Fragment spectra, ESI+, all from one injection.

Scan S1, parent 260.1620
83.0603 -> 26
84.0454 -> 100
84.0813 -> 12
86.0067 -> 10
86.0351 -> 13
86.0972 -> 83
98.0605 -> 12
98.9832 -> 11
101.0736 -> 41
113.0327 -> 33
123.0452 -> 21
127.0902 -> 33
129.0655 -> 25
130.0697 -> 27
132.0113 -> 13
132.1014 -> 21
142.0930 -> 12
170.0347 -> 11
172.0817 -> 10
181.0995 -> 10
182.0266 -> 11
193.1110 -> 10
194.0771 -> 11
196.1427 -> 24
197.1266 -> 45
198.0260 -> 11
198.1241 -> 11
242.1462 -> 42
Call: C11H22N3O4+; most likely C11H21N3O4 as [M+H]+. No structure assigned. Eluted at 1.2 min.

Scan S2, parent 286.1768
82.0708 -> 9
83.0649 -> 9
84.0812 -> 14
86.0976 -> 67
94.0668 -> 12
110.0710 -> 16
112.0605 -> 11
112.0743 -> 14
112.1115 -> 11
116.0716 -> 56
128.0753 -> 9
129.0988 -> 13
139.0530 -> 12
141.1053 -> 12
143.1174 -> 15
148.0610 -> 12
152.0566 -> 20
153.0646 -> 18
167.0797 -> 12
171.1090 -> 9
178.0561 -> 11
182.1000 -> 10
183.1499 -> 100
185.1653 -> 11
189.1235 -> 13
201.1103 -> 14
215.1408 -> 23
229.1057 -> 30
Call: Tentative composition C13H24N3O4+. (p = 0.57). Eluted at 1.3 min.
Candidates for C13H23N3O4 [M+H]+, with the chance of each: CC(C)CC(N)C(=O)NCC(=O)N1CCCC1C(=O)O, p=0.14 | Gly-Leu-Pro, CC(C)CC(NC(=O)CN)C(=O)N1CCCC1C(=O)O, p=0.07 | Pro-Ile-Gly, CCC(C)C(NC(=O)C1CCCN1)C(=O)NCC(=O)O, p=0.06 | CCC(C)C1NC(=O)COC(=O)C(CCCN)NC1=O (in silico), p=0.03 | other, p=0.70
Peak assignments: 84.0812 C5H10N+ | 86.0976 C5H12N+ | 94.0668 C6H8N+ | 110.0710 C5H8N3+ | 112.1115 C7H14N+ | 116.0716 C5H10NO2+ | 143.1174 C7H15N2O+ | 148.0610 C5H10NO4+ | 183.1499 C10H19N2O+ | 185.1653 C10H21N2O+ | 189.1235 C8H17N2O3+ loss of C5H7NO | 215.1408 C10H19N2O3+ loss of C3H5NO | 229.1057 C9H15N3O4+•

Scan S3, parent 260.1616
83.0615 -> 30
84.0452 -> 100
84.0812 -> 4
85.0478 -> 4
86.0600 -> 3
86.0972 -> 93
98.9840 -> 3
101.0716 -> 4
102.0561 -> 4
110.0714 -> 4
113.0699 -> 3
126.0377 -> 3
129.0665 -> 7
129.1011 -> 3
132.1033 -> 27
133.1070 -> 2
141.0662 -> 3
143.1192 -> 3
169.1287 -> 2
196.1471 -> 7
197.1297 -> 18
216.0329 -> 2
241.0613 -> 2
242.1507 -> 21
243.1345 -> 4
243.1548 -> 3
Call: Tentatively Gln-Leu, CC(C)CC(NC(=O)C(N)CCC(N)=O)C(=O)O or a related isomer (C11H21N3O4, [M+H]+). (p = 0.53). Eluted at 1.3 min.
Candidates for C11H21N3O4 [M+H]+, with the chance of each: Gln-Leu, CC(C)CC(NC(=O)C(N)CCC(N)=O)C(=O)O, p=0.53 | Gln-Ile, CCC(C)C(NC(=O)C(N)CCC(N)=O)C(=O)O, p=0.05 | other, p=0.42
Peak assignments: 83.0615 C4H7N2+ | 84.0452 C4H6NO+ | 86.0972 C5H12N+ | 101.0716 C4H9N2O+ | 129.0665 C5H9N2O2+ | 132.1033 C6H14NO2+ | 197.1297 C10H17N2O2+ loss of CH5NO2 | 242.1507 C11H20N3O3+ loss of H2O | 243.1345 C11H19N2O4+ loss of NH3

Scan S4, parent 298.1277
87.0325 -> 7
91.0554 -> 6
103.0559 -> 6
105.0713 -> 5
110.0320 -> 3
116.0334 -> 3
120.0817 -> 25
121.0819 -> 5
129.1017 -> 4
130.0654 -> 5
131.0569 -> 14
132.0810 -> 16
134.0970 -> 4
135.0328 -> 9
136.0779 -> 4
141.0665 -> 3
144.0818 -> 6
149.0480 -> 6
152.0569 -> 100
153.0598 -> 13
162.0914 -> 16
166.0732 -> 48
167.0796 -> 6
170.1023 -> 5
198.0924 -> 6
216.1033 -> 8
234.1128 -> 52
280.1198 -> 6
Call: Tentative composition C14H20NO6+. This scan alone may not settle the call. (p = 0.87). Eluted at 1.4 min.
Peak assignments: 91.0554 C7H7+ | 103.0559 C8H7+ | 105.0713 C8H9+ | 120.0817 C8H10N+ | 130.0654 C9H8N+ | 132.0810 C9H10N+ | 144.0818 C10H10N+ | 152.0569 C4H10NO5+ | 162.0914 C10H12NO+ | 198.0924 C13H12NO+ | 216.1033 C13H14NO2+ loss of CH6O4 | 234.1128 C13H16NO3+ loss of CH2O2 + H2O | 280.1198 C14H18NO5+ loss of H2O

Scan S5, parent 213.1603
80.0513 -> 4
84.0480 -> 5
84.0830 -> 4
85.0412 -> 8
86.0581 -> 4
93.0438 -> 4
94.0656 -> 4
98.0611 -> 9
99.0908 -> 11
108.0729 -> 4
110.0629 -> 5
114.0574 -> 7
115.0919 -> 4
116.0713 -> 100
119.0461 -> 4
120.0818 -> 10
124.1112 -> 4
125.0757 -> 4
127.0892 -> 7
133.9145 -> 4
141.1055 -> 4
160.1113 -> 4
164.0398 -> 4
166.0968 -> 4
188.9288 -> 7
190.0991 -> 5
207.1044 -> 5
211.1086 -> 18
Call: C11H21N2O2+; most likely C11H20N2O2 as [M+H]+. No structure assigned. (p = 0.82). Eluted at 1.4 min.
Peak assignments: 85.0412 C3H5N2O+ | 94.0656 C6H8N+ | 98.0611 C5H8NO+ | 116.0713 C5H10NO2+ loss of C6H11N | 120.0818 C8H10N+ loss of C3H11NO2

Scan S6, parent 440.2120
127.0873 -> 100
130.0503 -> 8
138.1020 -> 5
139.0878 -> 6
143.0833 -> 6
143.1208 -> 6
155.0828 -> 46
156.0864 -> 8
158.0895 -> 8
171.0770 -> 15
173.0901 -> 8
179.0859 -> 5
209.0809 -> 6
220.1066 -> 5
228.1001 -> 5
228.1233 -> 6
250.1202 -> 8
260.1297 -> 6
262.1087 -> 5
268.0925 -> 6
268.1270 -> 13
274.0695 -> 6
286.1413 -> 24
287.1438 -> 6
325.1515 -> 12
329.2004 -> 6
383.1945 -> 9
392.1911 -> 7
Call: Tentatively NCC(=O)N1CCCC1C(=O)N1CC(O)CC1C(=O)NCC(=O)N1CCCC1C(=O)O or a related isomer (C19H29N5O7, [M+H]+). (p = 0.65). Eluted at 1.4 min.
Candidates for C19H29N5O7 [M+H]+, with the chance of each: NCC(=O)N1CCCC1C(=O)N1CC(O)CC1C(=O)NCC(=O)N1CCCC1C(=O)O, p=0.65 | other, p=0.35
Peak assignments: 127.0873 C6H11N2O+ | 130.0503 C5H8NO3+ | 138.1020 C7H12N3+ | 139.0878 C7H11N2O+ | 143.0833 C6H11N2O2+ | 155.0828 C7H11N2O2+ | 171.0770 C7H11N2O3+ | 179.0859 C14H11+ | 209.0809 C11H13O4+ | 228.1233 C11H18NO4+ | 250.1202 C12H16N3O3+ | 260.1297 C15H18NO3+ | 262.1087 C14H16NO4+ | 268.0925 C11H14N3O5+ | 268.1270 C7H18N5O6+ | 274.0695 C9H12N3O7+ | 286.1413 C12H20N3O5+ | 325.1515 C14H21N4O5+ | 329.2004 C18H25N4O2+ | 383.1945 C17H27N4O6+ loss of C2H3NO

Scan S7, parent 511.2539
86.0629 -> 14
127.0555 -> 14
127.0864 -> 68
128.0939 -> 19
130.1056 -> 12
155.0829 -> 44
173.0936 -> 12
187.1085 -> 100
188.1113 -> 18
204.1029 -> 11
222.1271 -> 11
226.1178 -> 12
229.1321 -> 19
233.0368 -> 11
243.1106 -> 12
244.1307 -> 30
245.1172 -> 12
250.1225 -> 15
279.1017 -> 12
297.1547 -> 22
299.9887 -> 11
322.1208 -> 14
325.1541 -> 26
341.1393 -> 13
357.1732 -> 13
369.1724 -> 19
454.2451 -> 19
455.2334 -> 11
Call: Tentative composition C22H35N6O8+. This scan alone may not settle the call. (p = 0.59). Eluted at 1.4 min.
Candidates for C22H34N6O8 [M+H]+, with the chance of each: CC(NC(=O)C1CCCN1C(=O)CNC(=O)C1CC(O)CN1C(=O)C1CCCN1C(=O)CN)C(=O)O, p=0.19 | other, p=0.81
Peak assignments: 127.0555 C10H7+ | 127.0864 C6H11N2O+ | 155.0829 C7H11N2O2+ | 173.0936 C7H13N2O3+ | 187.1085 C8H15N2O3+ | 204.1029 C12H14NO2+ | 222.1271 C16H16N+ | 243.1106 C9H15N4O4+ | 244.1307 C10H18N3O4+ | 369.1724 C11H25N6O8+ | 454.2451 C21H34N4O7+•

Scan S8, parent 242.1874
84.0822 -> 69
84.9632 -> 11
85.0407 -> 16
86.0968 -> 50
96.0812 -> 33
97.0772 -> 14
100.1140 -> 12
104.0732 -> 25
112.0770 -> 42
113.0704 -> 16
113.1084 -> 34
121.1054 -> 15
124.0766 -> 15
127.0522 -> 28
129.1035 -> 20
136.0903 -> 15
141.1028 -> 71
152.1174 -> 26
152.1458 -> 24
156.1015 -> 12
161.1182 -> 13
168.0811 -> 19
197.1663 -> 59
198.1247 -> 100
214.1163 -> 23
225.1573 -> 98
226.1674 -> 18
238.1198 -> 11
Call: Tentative composition C12H24N3O2+. (p = 0.69). Eluted at 1.4 min.
Candidates for C12H23N3O2 [M+H]+, with the chance of each: 3-(4-aminobutyl)-6-(2-methylpropyl)piperazine-2,5-dione, CC(C)CC1NC(=O)C(CCCCN)NC1=O, p=0.32 | 3-(4-aminobutyl)-6-[(2S)-butan-2-yl]piperazine-2,5-dione, CCC(C)C1NC(=O)C(CCCCN)NC1=O (in silico), p=0.05 | other, p=0.63
Peak assignments: 84.0822 C5H10N+ | 85.0407 C3H5N2O+ | 86.0968 C5H12N+ | 96.0812 C6H10N+ | 97.0772 C5H9N2+ | 112.0770 C6H10NO+ | 113.0704 C5H9N2O+ | 113.1084 C6H13N2+ | 124.0766 C7H10NO+ | 129.1035 C6H13N2O+ | 141.1028 C7H13N2O+ | 156.1015 C8H14NO2+ loss of C4H10N2 | 197.1663 C11H21N2O+ loss of CH3NO | 198.1247 C9H16N3O2+ loss of C3H8

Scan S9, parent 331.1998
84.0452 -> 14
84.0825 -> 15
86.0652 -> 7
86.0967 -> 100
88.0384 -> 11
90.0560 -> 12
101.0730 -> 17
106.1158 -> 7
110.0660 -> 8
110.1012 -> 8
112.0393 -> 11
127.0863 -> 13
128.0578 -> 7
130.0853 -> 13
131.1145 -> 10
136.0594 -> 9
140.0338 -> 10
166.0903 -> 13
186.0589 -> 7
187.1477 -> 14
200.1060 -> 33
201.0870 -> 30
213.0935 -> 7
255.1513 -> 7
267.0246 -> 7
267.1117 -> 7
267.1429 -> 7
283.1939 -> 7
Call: C14H27N4O5+; most likely C14H26N4O5 as [M+H]+. No structure assigned. This scan alone may not settle the call. (p = 0.78). Eluted at 1.5 min.
Peak assignments: 84.0452 C4H6NO+ | 86.0967 C5H12N+ | 90.0560 C3H8NO2+ | 112.0393 C5H6NO2+ | 127.0863 C6H11N2O+ | 201.0870 C8H13N2O4+

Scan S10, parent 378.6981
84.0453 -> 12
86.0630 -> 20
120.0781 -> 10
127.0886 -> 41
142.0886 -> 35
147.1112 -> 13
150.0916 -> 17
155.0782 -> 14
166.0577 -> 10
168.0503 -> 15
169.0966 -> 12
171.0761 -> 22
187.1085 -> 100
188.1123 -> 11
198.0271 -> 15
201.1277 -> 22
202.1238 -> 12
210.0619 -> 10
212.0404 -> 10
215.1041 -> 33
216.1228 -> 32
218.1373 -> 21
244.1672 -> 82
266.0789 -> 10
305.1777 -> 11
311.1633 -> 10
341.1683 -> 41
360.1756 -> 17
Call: Fragments with one fitting formula: 84.0453 C4H6NO+. Eluted at 1.5 min.

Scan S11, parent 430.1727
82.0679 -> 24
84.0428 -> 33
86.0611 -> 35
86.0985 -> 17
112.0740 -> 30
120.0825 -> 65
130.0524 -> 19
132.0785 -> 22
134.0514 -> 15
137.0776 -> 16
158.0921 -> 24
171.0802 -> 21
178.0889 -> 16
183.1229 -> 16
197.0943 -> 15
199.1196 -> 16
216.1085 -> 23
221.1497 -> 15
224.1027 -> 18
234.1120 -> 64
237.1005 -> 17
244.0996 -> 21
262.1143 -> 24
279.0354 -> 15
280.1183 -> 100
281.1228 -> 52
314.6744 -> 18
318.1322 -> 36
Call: C19H28NO10+; most likely C19H27NO10 as [M+H]+. No structure assigned. This scan alone may not settle the call. (p = 0.90). Eluted at 1.5 min.
Peak assignments: 86.0611 C4H8NO+ | 120.0825 C8H10N+ | 171.0802 C12H11O+ | 234.1120 C13H16NO3+ | 237.1005 C12H15NO4+• | 279.0354 C9H11O10+ | 280.1183 C14H18NO5+ | 281.1228 C11H21O8+ | 318.1322 C14H22O8+•

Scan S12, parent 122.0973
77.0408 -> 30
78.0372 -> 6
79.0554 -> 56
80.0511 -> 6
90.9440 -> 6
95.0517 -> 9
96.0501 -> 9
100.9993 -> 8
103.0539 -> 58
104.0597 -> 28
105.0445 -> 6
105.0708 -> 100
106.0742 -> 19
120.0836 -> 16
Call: Precursor loses NH3 to 105.0708. Fragments with one fitting formula: 105.0708 C8H9+, 79.0554 C6H7+. Formula candidates: C8H12N+ (28% of fragment height). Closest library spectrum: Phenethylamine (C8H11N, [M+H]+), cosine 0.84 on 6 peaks; too weak to name it. Eluted at 1.6 min.

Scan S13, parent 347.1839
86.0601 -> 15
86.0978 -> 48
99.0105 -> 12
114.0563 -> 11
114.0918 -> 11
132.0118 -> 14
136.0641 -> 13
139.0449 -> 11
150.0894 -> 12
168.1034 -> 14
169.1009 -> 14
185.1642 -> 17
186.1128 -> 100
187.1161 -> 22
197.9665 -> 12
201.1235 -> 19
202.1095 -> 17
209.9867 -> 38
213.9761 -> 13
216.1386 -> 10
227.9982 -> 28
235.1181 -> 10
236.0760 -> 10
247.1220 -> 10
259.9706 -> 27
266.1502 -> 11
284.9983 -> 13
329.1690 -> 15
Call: Tentative composition C15H27N2O7+. This spectrum alone may not be enough to confirm it. (p = 0.62). Eluted at 1.6 min.
Peak assignments: 86.0601 C4H8NO+ | 86.0978 C5H12N+ | 114.0563 C5H8NO2+ | 114.0918 C6H12NO+ | 136.0641 C7H8N2O+• | 168.1034 C9H14NO2+ | 169.1009 C13H13+ | 185.1642 C10H21N2O+ | 186.1128 C9H16NO3+ | 201.1235 C9H17N2O3+ | 202.1095 C9H16NO4+ | 216.1386 C14H18NO+ | 235.1181 C10H19O6+ | 236.0760 C8H14NO7+

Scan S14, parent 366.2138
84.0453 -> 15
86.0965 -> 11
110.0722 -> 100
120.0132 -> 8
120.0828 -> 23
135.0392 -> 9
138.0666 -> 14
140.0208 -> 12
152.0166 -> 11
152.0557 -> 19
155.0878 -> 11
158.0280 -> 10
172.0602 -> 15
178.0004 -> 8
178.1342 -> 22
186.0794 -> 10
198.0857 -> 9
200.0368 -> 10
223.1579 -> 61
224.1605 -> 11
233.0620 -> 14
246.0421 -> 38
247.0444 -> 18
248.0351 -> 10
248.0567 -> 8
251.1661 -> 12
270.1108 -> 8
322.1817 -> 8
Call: Tentative composition C17H28N5O4+. (p = 0.58). Eluted at 1.6 min.
Candidates for C17H27N5O4 [M+H]+, with the chance of each: CCC(C)C(NC(=O)C(N)Cc1cnc[nH]1)C(=O)N1CCCC1C(=O)O, p=0.20 | CCC(C)C(N)C(=O)NC(Cc1cnc[nH]1)C(=O)N1CCCC1C(=O)O, p=0.08 | CC(C)CC(NC(=O)C(N)Cc1cnc[nH]1)C(=O)N1CCCC1C(=O)O, p=0.06 | CC(C)CC(NC(=O)C(Cc1cnc[nH]1)NC(=O)C1CCCN1)C(=O)O, p=0.05 | CC(C)CC(NC(=O)C1CCCN1C(=O)C(N)Cc1cnc[nH]1)C(=O)O, p=0.04 | other, p=0.57
Peak assignments: 84.0453 C4H6NO+ | 86.0965 C5H12N+ | 110.0722 C5H8N3+ | 138.0666 C6H8N3O+ | 172.0602 C7H10NO4+ | 178.1342 C10H16N3+

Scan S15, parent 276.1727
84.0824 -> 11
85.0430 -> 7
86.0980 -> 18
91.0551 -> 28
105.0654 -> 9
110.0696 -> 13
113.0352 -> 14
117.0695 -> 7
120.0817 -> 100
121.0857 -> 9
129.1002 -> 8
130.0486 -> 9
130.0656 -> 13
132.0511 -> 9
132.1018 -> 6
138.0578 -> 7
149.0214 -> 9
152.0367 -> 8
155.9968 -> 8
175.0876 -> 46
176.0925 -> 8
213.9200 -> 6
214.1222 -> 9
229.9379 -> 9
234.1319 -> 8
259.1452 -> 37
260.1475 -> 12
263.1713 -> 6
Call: C15H22N3O2+; most likely C15H21N3O2 as [M+H]+. No structure assigned. This scan alone may not settle the call. (p = 0.77). Eluted at 1.6 min.
Candidates, with the chance of each: 3-(4-aminobutyl)-6-benzylpiperazine-2,5-dione, NCCCCC1NC(=O)C(Cc2ccccc2)NC1=O as [M+H]+, p=0.14 | Lysylphenylalanine, NCCCCC(N)C(=O)NC(Cc1ccccc1)C(=O)O as [M+H-H2O]+, p=0.07 | other, p=0.79
Peak assignments: 84.0824 C5H10N+ | 86.0980 C5H12N+ | 91.0551 C7H7+ | 105.0654 C3H9N2O2+ | 113.0352 C4H5N2O2+ | 117.0695 C9H9+ | 120.0817 C8H10N+ | 130.0656 C9H8N+ | 132.1018 C6H14NO2+ | 175.0876 C10H11N2O+ | 214.1222 C14H16NO+ loss of CH6N2O | 259.1452 C15H19N2O2+ loss of NH3

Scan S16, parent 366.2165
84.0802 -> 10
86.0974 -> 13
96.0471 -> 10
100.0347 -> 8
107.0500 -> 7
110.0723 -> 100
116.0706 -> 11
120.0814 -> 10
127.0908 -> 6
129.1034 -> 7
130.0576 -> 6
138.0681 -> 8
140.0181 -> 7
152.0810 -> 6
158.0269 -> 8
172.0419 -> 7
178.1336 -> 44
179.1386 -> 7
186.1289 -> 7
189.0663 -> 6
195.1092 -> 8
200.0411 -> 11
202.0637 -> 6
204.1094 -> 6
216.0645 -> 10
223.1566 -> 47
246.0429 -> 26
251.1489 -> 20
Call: Tentative composition C17H28N5O4+. This scan alone may not settle the call. (p = 0.69). Eluted at 1.6 min.
Candidates for C17H27N5O4 [M+H]+, with the chance of each: CCC(C)C(NC(=O)C(N)Cc1cnc[nH]1)C(=O)N1CCCC1C(=O)O, p=0.13 | CCC(C)C(N)C(=O)NC(Cc1cnc[nH]1)C(=O)N1CCCC1C(=O)O, p=0.07 | CC(C)CC(N)C(=O)NC(Cc1cnc[nH]1)C(=O)N1CCCC1C(=O)O, p=0.05 | CC(C)CC(NC(=O)C(N)Cc1cnc[nH]1)C(=O)N1CCCC1C(=O)O, p=0.04 | CCC(C)C(NC(=O)C(Cc1cnc[nH]1)NC(=O)C1CCCN1)C(=O)O, p=0.03 | other, p=0.68
Peak assignments: 84.0802 C5H10N+ | 86.0974 C5H12N+ | 107.0500 C7H7O+ | 110.0723 C5H8N3+ | 116.0706 C5H10NO2+ | 120.0814 C8H10N+ | 129.1034 C6H13N2O+ | 178.1336 C10H16N3+ | 186.1289 C13H16N+ | 189.0663 C10H9N2O2+ | 195.1092 C5H15N4O4+ | 200.0411 C5H6N5O4+ | 204.1094 C6H14N5O3+ | 223.1566 C11H19N4O+

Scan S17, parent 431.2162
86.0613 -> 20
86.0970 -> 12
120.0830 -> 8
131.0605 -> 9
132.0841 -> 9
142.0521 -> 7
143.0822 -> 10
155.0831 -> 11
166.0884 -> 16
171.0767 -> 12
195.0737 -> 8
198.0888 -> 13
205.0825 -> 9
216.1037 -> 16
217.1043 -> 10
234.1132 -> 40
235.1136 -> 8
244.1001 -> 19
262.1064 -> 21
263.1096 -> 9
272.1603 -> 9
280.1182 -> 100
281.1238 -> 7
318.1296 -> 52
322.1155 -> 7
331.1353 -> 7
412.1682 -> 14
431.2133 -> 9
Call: Fragments with one fitting formula: 131.0605 C8H7N2+, 86.0970 C5H12N+, 86.0613 C4H8NO+. Eluted at 1.7 min.

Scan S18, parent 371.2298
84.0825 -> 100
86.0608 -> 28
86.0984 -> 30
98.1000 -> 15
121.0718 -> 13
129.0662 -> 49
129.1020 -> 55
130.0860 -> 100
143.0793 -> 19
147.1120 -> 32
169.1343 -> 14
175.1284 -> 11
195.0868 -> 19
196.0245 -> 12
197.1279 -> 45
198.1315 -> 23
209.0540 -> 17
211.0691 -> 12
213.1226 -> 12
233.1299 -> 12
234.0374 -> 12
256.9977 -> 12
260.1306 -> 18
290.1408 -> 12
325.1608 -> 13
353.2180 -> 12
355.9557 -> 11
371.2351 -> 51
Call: Precursor loses H2O to 353.2180. Fragments with one fitting formula: 86.0608 C4H8NO+. Eluted at 1.7 min.

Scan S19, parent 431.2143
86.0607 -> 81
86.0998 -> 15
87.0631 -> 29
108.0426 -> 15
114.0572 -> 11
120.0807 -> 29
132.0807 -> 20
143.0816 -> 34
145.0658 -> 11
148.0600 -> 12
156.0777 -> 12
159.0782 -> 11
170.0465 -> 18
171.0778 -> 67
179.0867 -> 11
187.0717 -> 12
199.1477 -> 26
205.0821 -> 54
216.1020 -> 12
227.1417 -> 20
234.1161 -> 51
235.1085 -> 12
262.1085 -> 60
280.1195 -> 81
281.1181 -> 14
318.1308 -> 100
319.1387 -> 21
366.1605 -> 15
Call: C18H31N4O8+; most likely C18H30N4O8 as [M+H]+. No structure assigned. This scan alone may not settle the call. (p = 0.84). Eluted at 1.8 min.
Candidates for C18H30N4O8 [M+H]+, with the chance of each: CCC(C)C(N)C(=O)N1CC(O)CC1C(=O)NCC(=O)NC(CCC(=O)O)C(=O)O (in silico), p=0.12 | CC(C)CC(N)C(=O)N1CC(O)CC1C(=O)NCC(=O)NC(CCC(=O)O)C(=O)O (in silico), p=0.03 | other, p=0.85
Peak assignments: 86.0607 C4H8NO+ | 120.0807 C8H10N+ | 132.0807 C9H10N+ | 143.0816 C6H11N2O2+ | 145.0658 C10H9O+ | 156.0777 C6H10N3O2+ | 159.0782 C6H11N2O3+ | 170.0465 C7H8NO4+ | 171.0778 C7H11N2O3+ | 179.0867 C14H11+ | 187.0717 C7H11N2O4+ | 199.1477 C15H19+ | 205.0821 C7H13N2O5+ | 216.1020 C13H14NO2+ | 227.1417 C11H19N2O3+ | 234.1161 C16H14N2+• | 235.1085 C12H15N2O3+ | 280.1195 C14H18NO5+ | 281.1181 C16H15N3O2+• | 318.1308 C12H20N3O7+

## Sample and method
Species: Bacteroides eggerthii
Instrument: maXis
Study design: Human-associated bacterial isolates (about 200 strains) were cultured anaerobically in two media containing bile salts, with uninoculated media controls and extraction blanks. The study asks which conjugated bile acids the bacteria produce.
Medium: fecal culture medium with bile salts
Extract: methanol
Time: 72 h anaerobic incubation
Method: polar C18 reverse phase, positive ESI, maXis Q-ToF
Material: bacterial culture
Strain: Bacteroides eggerthii 1_2_48FAA
Title: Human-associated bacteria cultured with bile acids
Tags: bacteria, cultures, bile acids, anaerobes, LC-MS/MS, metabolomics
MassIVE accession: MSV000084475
